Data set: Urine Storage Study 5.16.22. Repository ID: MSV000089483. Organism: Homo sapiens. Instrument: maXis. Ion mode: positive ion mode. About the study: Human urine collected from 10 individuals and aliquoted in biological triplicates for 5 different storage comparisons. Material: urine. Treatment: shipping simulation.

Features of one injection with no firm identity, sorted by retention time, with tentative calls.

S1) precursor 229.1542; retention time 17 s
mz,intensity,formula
70.066,66,C4H8N+ (C7H13NO3 lost)
86.071,48,
96.080,45,C6H10N+ (C5H11NO3 lost)
114.065,999,
115.069,65,
118.085,100,C5H12NO2+ (C6H9NO lost)
124.076,21,
141.040,35,
142.085,342,C7H12NO2+ (C4H9NO lost)
143.087,25,
169.035,123,
229.154,299,C11H21N2O3+ (precursor)
Interpretation: Tentatively Tmap, CC(C(=O)N1CCCC1C(=O)[O-])[N+](C)(C)C (C11H21N2O3, [M]+). A better scan would help confirm this. Confidence 0.59.
Ranked candidates: Tmap, CC(C(=O)N1CCCC1C(=O)[O-])[N+](C)(C)C as [M]+, p=0.59 | C[N+](C)(C)CCC(=O)N1CCCC1C(=O)O as [M]+ (in silico), p=0.03 | something else, p=0.38

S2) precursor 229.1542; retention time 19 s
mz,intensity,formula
70.064,132,C4H8N+ (C7H13NO3 lost)
84.078,25,
85.027,22,
96.080,51,C6H10N+ (C5H11NO3 lost)
98.034,32,
98.059,20,
100.074,34,
112.050,35,
114.056,113,C5H8NO2+ (C6H13NO lost)
114.090,56,C6H12NO+ (C5H9NO2 lost)
116.069,34,
124.074,39,
126.029,141,
126.089,39,
132.064,24,
141.040,333,
142.045,24,
142.085,999,C7H12NO2+ (C4H9NO lost)
143.088,69,
151.022,23,
152.007,156,
166.096,27,
169.035,819,
170.036,39,
188.102,106,
229.155,899,C11H21N2O3+ (precursor)
Interpretation: Tentatively Tmap, CC(C(=O)N1CCCC1C(=O)[O-])[N+](C)(C)C (C11H21N2O3, [M]+). Confidence 0.62.
Ranked candidates: Tmap, CC(C(=O)N1CCCC1C(=O)[O-])[N+](C)(C)C as [M]+, p=0.62 | C[N+](C)(C)CCC(=O)N1CCCC1C(=O)O as [M]+ (in silico), p=0.03 | something else, p=0.35

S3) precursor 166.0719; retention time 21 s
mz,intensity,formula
69.044,38,
77.038,44,
91.053,81,
93.069,52,
95.048,70,
96.018,41,C3H2N3O+ (C3H6N2 lost)
96.054,129,C4H6N3+ (C2H2N2O lost)
97.039,37,
103.053,698,
104.058,40,
105.043,96,
107.025,41,
110.033,136,C4H4N3O+ (C2H4N2 lost)
120.081,865,
121.049,141,C5H5N4+ (CH3NO lost)
121.081,72,
122.060,38,
123.066,56,C5H7N4+ (HNCO lost)
124.050,999,C5H6N3O+ (CH2N2 lost)
125.052,87,
135.030,66,C5H3N4O+ (CH5N lost)
141.042,84,
149.045,870,C6H5N4O+ (NH3 lost)
150.029,132,
150.047,111,
152.009,58,
153.038,56,
166.072,317,C6H8N5O+ (precursor)
Interpretation: Ion C6H8N5O+, likely [M+H]+ of C6H7N5O; structure open. A better scan would help confirm this. Confidence 0.90.
Ranked candidates for C6H7N5O [M+H]+: 1-Methylguanine, Cn1c(N)nc2nc[nH]c2c1=O, p=0.10 | 7-MeG, Cn1cnc2nc(N)nc(O)c21, p=0.07 | 2-amino-9-methanidyl-1,9-dihydropurin-9-ium-6-one, [CH2-][NH+]1C=Nc2c1nc(N)[nH]c2=O, p=0.06 | Cn1c(=O)[nH]c2[nH]cnc2c1=N, p=0.04 | 3-Methyl-guanine, Cn1c(N)nc(=O)c2[nH]cnc21, p=0.03 | something else, p=0.70

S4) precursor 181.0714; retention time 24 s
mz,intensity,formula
83.061,83,C4H7N2+ (C3H2N2O2 lost)
96.054,61,C4H6N3+ (C3H3NO2 lost)
108.054,72,C5H6N3+ (C2H3NO2 lost)
110.071,166,C5H8N3+ (C2HNO2 lost)
113.035,108,C4H5N2O2+ (C3H4N2 lost)
118.064,50,
121.077,57,
122.057,190,
123.041,121,
123.093,45,
124.050,60,C5H6N3O+ (C2H3NO lost)
125.025,63,
135.066,120,C6H7N4+ (CH2O2 lost)
137.047,57,
137.084,115,
138.065,999,C6H8N3O+ (HNCO lost)
139.047,50,
140.042,143,
148.039,269,
154.068,50,
155.054,52,C5H7N4O2+ (C2H2 lost)
162.091,47,
163.062,259,
165.040,77,C6H5N4O2+ (CH4 lost)
166.026,47,
167.044,485,
168.030,50,
181.071,678,C7H9N4O2+ (precursor)
Interpretation: Ion C7H9N4O2+, likely [M+H]+ of C7H8N4O2; structure open. Confidence 0.88.
Ranked candidates for C7H8N4O2 [M+H]+: Theobromine, Cn1cnc2c1c(=O)[nH]c(=O)n2C, p=0.20 | something else, p=0.80

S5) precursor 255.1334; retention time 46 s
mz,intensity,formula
84.080,76,C5H10N+ (C7H9NO4 lost)
96.080,52,C6H10N+ (C6H9NO4 lost)
105.045,35,
120.080,58,C8H10N+ (C4H9NO4 lost)
121.028,108,C7H5O2+ (C5H14N2O2 lost)
132.080,57,C9H10N+ (C3H9NO4 lost)
133.086,89,C6H13O3+ (C6H6N2O lost)
134.095,86,C9H12N+ (C3H7NO4 lost)
143.071,56,
146.095,117,C10H12N+ (C2H7NO4 lost)
148.111,999,C10H14N+ (C2H5NO4 lost)
149.114,78,
150.091,41,C9H12NO+ (C3H7NO3 lost)
158.096,76,C11H12N+ (CH7NO4 lost)
175.123,212,C11H15N2+ (CH4O4 lost)
176.110,36,
Interpretation: Ion C12H19N2O4+, likely [M+H]+ of C12H18N2O4; structure open. Confidence 0.89.
Ranked candidates for C12H18N2O4 [M+H]+: pyrraline, NC(CCCCn1c(C=O)ccc1CO)C(=O)O, p=0.30 | something else, p=0.70

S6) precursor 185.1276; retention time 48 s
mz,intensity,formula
70.064,52,C4H8N+ pyrrolinium (proline/pyrrolidine immonium)
98.059,559,C5H8NO+ (C4H9NO lost)
99.062,30,
100.074,31,
109.027,26,
115.052,73,
118.064,59,C8H8N+ (CH9NO2 lost)
125.104,29,
126.090,999,C7H12NO+ (piece *CCCN1CCCC1=O)
127.095,156,
140.141,36,
143.072,60,
144.080,23,
146.060,32,
Interpretation: Likely N-[3-(2-oxopyrrolidin-1-yl)propyl]acetamide, CC(=O)NCCCN1CCCC1=O (C9H16N2O2, [M+H]+). Class: Pyrrolidines. Confidence 0.78.
Ranked candidates for C9H16N2O2 [M+H]+: N-[3-(2-oxopyrrolidin-1-yl)propyl]acetamide, CC(=O)NCCCN1CCCC1=O, p=0.78 | something else, p=0.22

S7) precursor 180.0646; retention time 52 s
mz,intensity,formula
77.038,301,C6H5+ phenyl
78.033,35,
95.049,153,C6H7O+ (C3H3NO2 lost)
96.043,110,C5H6NO+ (C4H4O2 lost)
105.033,999,C7H5O+ benzoyl
106.036,95,
124.050,160,
135.054,42,
Interpretation: Likely Hippuric acid, O=C(O)CNC(=O)c1ccccc1 (C9H9NO3, [M+H]+). Class: Benzene and substituted derivatives. Confidence 0.79.
Ranked candidates for C9H9NO3 [M+H]+: Hippuric acid, O=C(O)CNC(=O)c1ccccc1, p=0.79 | something else, p=0.21

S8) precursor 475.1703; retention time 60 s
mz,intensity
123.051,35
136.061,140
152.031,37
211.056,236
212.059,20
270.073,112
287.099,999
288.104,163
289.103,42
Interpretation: Tentative formulas, best first: C23H27N2O9+ (96% of fragment height). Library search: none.

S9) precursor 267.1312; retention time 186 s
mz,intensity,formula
80.050,39,
103.053,45,C8H7+ (C5H12N2O4 lost)
120.080,137,C8H10N+ (C5H9NO4 lost)
131.048,75,C9H7O+ (C4H12N2O3 lost)
134.096,999,C9H12N+ (C4H7NO4 lost)
135.083,46,
135.099,127,
136.074,40,C8H10NO+ (C5H9NO3 lost)
161.107,333,C10H13N2+ (C3H6O4 lost)
162.090,212,C10H12NO+ (C3H7NO3 lost)
197.126,108,C10H17N2O2+ (C3H2O2 lost)
Interpretation: Tentative composition C13H19N2O4+. This spectrum alone may not be enough to confirm it. Confidence 0.54.
Ranked candidates for C13H18N2O4 [M+H]+: COC(=O)c1cc(NC(CC(C)C)C(=O)O)ccn1, p=0.09 | COC(=O)c1ccc(NC(CC(C)C)C(=O)O)cn1 (in silico), p=0.08 | something else, p=0.83

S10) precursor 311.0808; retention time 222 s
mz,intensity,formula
85.029,28,
92.049,200,C6H6N+ (piece *c1ccc(N)cc1)
93.056,31,
105.070,26,
108.044,360,C6H6NO+
109.046,26,
125.055,22,
127.048,47,C5H7N2O2+ (C7H8N2O2S lost)
141.051,41,
154.060,125,C6H8N3O2+ (piece *Nc1cc(OC)nc(OC)n1)
155.068,63,C8H11O3+ (C4H4N4OS lost)
156.010,273,C6H6NO2S+ (piece *S(=O)(=O)c1ccc(N)cc1)
156.077,999,C6H10N3O2+ (piece *Nc1cc(OC)nc(OC)n1)
157.013,57,
157.078,41,
173.058,120,
218.026,75,C11H8NO2S+ (CH7N3O2 lost)
230.082,52,
245.102,130,C12H13N4O2+ (H2O2S lost)
311.080,168,C12H15N4O4S+ (precursor)
Interpretation: Likely Sulfadimethoxine, COc1cc(NS(=O)(=O)c2ccc(N)cc2)nc(OC)n1 (C12H14N4O4S, [M+H]+). Class: Benzene and substituted derivatives. Confidence 0.79.
Ranked candidates for C12H14N4O4S [M+H]+: Sulfadimethoxine, COc1cc(NS(=O)(=O)c2ccc(N)cc2)nc(OC)n1, p=0.79 | sulphamoprine, COc1cc(OC)nc(NS(=O)(=O)c2ccc(N)cc2)n1, p=0.09 | Sulfadoxine, COc1ncnc(NS(=O)(=O)c2ccc(N)cc2)c1OC, p=0.05 | something else, p=0.07

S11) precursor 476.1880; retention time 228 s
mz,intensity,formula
135.040,55,C6H8NaO2+
215.069,66,C13H11O3+
300.156,999,C16H23NNaO3+ (C6H8O6 lost)
301.158,169,
476.193,100,
Interpretation: Tentative composition C22H31NNaO9+. Class: Organooxygen compounds. Confidence 0.59.

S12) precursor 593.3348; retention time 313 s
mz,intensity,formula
124.075,63,C7H10NO+
164.070,28,
180.101,999,C10H14NO2+
181.104,86,
303.170,580,
304.173,137,
343.165,104,
344.170,106,
345.181,26,
468.249,118,
469.248,27,
Interpretation: Tentatively Urobilinogen, CCC1=C(C)C(Cc2[nH]c(Cc3[nH]c(CC4NC(=O)C(C)=C4CC)c(C)c3CCC(=O)O)c(CCC(=O)O)c2C)NC1=O (C33H44N4O6, [M+H]+). Class: Tetrapyrroles and derivatives. Confidence 0.65.
Ranked candidates for C33H44N4O6 [M+H]+: Urobilinogen, CCC1=C(C)C(Cc2[nH]c(Cc3[nH]c(CC4NC(=O)C(C)=C4CC)c(C)c3CCC(=O)O)c(CCC(=O)O)c2C)NC1=O, p=0.65 | CCC1=C(C)C(Cc2[nH]c(Cc3[nH]c(CC4NC(=O)C(CC)=C4C)c(C)c3CCC(=O)O)c(CCC(=O)O)c2C)NC1=O, p=0.06 | something else, p=0.29

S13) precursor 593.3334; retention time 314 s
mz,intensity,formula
124.075,118,C7H10NO+
180.101,999,C10H14NO2+
181.107,87,
303.171,413,
304.171,43,
343.167,118,C24H23O2+
344.171,101,
468.253,93,C31H34NO3+ (C2H11N3O3 lost)
Interpretation: Tentatively Urobilinogen, CCC1=C(C)C(Cc2[nH]c(Cc3[nH]c(CC4NC(=O)C(C)=C4CC)c(C)c3CCC(=O)O)c(CCC(=O)O)c2C)NC1=O (C33H44N4O6, [M+H]+). Class: Tetrapyrroles and derivatives. Confidence 0.70.
Ranked candidates for C33H44N4O6 [M+H]+: Urobilinogen, CCC1=C(C)C(Cc2[nH]c(Cc3[nH]c(CC4NC(=O)C(C)=C4CC)c(C)c3CCC(=O)O)c(CCC(=O)O)c2C)NC1=O, p=0.70 | CCC1=C(C)C(Cc2[nH]c(Cc3[nH]c(CC4NC(=O)C(CC)=C4C)c(C)c3CCC(=O)O)c(CCC(=O)O)c2C)NC1=O, p=0.06 | something else, p=0.24

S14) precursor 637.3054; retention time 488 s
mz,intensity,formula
147.115,86,C11H15+
239.048,57,
295.111,24,
337.025,313,
338.026,49,
393.086,312,C15H23O8P2+
394.090,62,
469.118,93,C21H27O8P2+ (C12H24 lost)
470.128,23,
525.179,354,C25H35O8P2+ (C8H16 lost)
526.185,95,
527.186,22,
581.242,999,C29H43O8P2+ (C4H8 lost)
582.246,305,
583.249,45,
637.306,247,C33H51O8P2+ (precursor)
Interpretation: Tentative composition C33H51O8P2+. Confidence 0.58.
Ranked candidates for C33H50O8P2 [M+H]+: CC(C)(C)c1ccc(OP2(=O)OCC3(CO2)COP(=O)(Oc2ccc(C(C)(C)C)cc2C(C)(C)C)OC3)c(C(C)(C)C)c1, p=0.47 | something else, p=0.53

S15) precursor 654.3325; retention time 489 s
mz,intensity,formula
239.046,21,
337.025,123,
393.084,167,C15H23O8P2+
394.089,22,
469.114,34,
525.180,301,C25H35O8P2+ (C8H19N lost)
526.187,83,
581.243,999,C29H43O8P2+ (C4H11N lost)
582.248,352,
583.247,79,
637.306,574,C33H51O8P2+ (NH3 lost)
638.310,258,
639.305,33,
Interpretation: Tentative composition C33H54NO8P2+. This spectrum alone may not be enough to confirm it. Confidence 0.59.
Ranked candidates for C33H50O8P2 [M+NH4]+: CC(C)(C)c1ccc(OP2(=O)OCC3(CO2)COP(=O)(Oc2ccc(C(C)(C)C)cc2C(C)(C)C)OC3)c(C(C)(C)C)c1, p=0.30 | something else, p=0.70

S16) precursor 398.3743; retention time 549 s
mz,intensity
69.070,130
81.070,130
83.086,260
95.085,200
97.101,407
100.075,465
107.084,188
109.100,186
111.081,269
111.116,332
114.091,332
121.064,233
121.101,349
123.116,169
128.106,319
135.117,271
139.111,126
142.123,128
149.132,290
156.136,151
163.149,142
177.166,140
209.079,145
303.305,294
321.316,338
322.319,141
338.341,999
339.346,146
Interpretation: Fragments with one fitting formula: 149.132 C11H17+, 142.123 C8H16NO+, 135.117 C10H15+, 123.116 C9H15+, 121.101 C9H13+, 111.116 C8H15+, 97.101 C7H13+, 95.085 C7H11+, 83.086 C6H11+, 81.070 C6H9+, 69.070 C5H9+. Tentative formulas, best first: C23H48N3O2+ (90% of fragment height). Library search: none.

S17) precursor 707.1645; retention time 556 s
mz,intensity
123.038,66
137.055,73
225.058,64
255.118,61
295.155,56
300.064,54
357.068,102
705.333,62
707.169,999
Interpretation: Reads as siloxane background ion. A better scan would help confirm this. Confidence 0.93.

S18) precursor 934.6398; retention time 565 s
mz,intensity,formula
205.122,80,C13H17O2+
219.174,200,C15H23O+
259.168,467,C17H23O2+
260.170,84,
415.174,780,C23H27O7+
416.180,181,
471.238,810,
472.242,285,
527.301,999,
528.302,360,
563.228,196,
564.229,119,
581.241,398,
582.244,132,
583.365,221,
619.289,229,
620.292,89,
637.300,335,C36H45O10+
638.302,132,
639.428,119,
640.433,118,
675.352,211,
676.357,120,
693.360,239,C40H53O10+
694.372,102,
731.414,235,
732.418,128,
749.427,206,C44H61O10+ (C12H27N lost)
Interpretation: Tentative composition C56H88NO10+. A better scan would help confirm this. Confidence 0.80.

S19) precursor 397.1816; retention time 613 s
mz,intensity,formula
121.063,967,C8H9O+
123.041,482,
165.089,387,C10H13O2+
177.086,285,
177.126,306,
197.078,355,C10H13O4+
209.080,999,
251.090,295,C13H15O5+ (C8H12F2 lost)
271.153,334,C14H23O5+ (C7H4F2 lost)
337.122,338,C18H19F2O4+ (C3H8O lost)
395.172,376,
Interpretation: Tentatively CC12C=CC(=O)C=C1C(F)CC1C3CCC(O)(C(=O)CO)C3(C)CC(O)C12F (C21H26F2O5, [M+H]+). Confidence 0.55.
Ranked candidates for C21H26F2O5 [M+H]+: CC12C=CC(=O)C=C1C(F)CC1C3CCC(O)(C(=O)CO)C3(C)CC(O)C12F, p=0.55 | something else, p=0.45
